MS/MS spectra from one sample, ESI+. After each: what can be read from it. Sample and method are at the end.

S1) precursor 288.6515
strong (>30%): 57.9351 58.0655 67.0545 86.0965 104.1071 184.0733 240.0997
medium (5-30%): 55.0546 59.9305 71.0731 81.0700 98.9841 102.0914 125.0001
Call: Low-mass fragments fit 86.0965 C5H12N+, 67.0545 C5H7+, 58.0655 C3H8N+. No confident formula. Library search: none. Retention 13.1 min.

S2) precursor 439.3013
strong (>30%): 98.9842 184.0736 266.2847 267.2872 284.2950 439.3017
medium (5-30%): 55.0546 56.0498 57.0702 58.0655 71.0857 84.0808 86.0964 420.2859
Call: Lipid LPE O-16:1 (C21H44NO6P, [M+H]+); chains and positions are not fixed. What was isolated is the M+1 isotope of that ion. Confidence 0.91. Retention 13.5 min.

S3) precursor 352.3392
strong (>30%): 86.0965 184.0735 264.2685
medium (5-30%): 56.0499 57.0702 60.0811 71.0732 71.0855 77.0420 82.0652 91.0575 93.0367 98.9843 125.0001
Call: Low-mass fragments fit 86.0965 C5H12N+, 82.0652 C5H8N+, 57.0702 C4H9+. No confident formula. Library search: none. Retention 13.8 min.

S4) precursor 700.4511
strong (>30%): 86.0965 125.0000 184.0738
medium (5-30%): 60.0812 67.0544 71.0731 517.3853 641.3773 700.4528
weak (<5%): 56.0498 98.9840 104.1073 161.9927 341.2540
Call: Mass differences fit C3H9N to 641.3773. Low-mass fragments fit 86.0965 C5H12N+, 67.0544 C5H7+, 60.0812 C3H10N+. Candidate ion formulas, none certain: C35H68NNaO9P+ (score 0.28, explains 100%). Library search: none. Retention 14.3 min.

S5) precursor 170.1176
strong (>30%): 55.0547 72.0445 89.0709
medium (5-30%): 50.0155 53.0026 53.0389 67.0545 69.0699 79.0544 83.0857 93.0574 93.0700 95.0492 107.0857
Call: Mass differences fit C3H9NO2 to 79.0544. C9H16NO2+; most likely C9H15NO2 as [M+H]+. No structure assigned. Confidence 0.76. Retention 14.4 min.

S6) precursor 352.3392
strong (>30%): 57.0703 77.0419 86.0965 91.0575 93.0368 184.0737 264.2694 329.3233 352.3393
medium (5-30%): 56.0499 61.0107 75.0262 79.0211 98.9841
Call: Low-mass fragments fit 86.0965 C5H12N+, 57.0703 C4H9+, 56.0499 C3H6N+. No confident formula. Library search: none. Retention 14.5 min.

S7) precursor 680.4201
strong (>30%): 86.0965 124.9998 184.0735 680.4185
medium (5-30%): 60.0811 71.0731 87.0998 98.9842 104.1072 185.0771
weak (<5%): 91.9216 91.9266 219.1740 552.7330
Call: Low-mass fragments fit 104.1072 C5H14NO+, 86.0965 C5H12N+, 60.0811 C3H10N+. No confident formula. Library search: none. Retention 14.7 min.

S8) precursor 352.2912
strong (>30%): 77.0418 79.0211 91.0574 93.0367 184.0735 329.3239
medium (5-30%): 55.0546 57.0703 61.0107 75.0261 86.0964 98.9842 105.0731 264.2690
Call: Low-mass fragments fit 86.0964 C5H12N+, 57.0703 C4H9+, 55.0546 C4H7+. No confident formula. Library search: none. Retention 14.9 min.

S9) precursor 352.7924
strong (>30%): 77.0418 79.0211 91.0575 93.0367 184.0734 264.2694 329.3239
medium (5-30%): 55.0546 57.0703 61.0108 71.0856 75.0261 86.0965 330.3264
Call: Low-mass fragments fit 86.0965 C5H12N+, 57.0703 C4H9+, 55.0546 C4H7+. No confident formula. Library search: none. Retention 15.0 min.

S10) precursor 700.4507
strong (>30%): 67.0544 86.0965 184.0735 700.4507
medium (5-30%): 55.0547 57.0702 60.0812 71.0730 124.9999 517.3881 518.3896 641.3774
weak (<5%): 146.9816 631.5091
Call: Mass differences fit C3H9N to 641.3774. Low-mass fragments fit 86.0965 C5H12N+, 67.0544 C5H7+, 57.0702 C4H9+. Candidate ion formulas, none certain: C35H68NNaO9P+ (score 0.19, explains 92%). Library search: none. Retention 15.1 min.

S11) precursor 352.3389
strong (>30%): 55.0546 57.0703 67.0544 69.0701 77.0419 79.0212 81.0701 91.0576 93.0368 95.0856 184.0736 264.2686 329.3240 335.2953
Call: Low-mass fragments fit 95.0856 C7H11+, 81.0701 C6H9+, 67.0544 C5H7+. No confident formula. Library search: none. Retention 15.3 min.

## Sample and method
Organism or sample type: Homo sapiens
Mass spectrometer: Q Exactive
This injection: clinical group: first episode psychosis; material: plasma
Study: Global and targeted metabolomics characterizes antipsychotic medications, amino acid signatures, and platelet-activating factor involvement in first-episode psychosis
